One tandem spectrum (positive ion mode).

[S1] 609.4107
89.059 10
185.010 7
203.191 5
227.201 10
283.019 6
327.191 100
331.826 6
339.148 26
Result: Low-mass fragments fit 89.059 C4H9O2+. Ranked ion formulas (unconfirmed): C33H57N2O8+ (score 0.10, explains 59%). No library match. Retention time: 9.9 min.

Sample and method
Organism or sample type: Amycolatopsis japonicum
MS platform: Orbitrap ID-X
Preparation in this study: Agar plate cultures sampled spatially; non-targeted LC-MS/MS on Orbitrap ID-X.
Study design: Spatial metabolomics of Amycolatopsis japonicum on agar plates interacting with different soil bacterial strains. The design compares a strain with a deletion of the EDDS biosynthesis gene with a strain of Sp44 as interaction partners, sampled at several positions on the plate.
Genotype: EDDS gene deletion mutant
Setting: agar plate
Study: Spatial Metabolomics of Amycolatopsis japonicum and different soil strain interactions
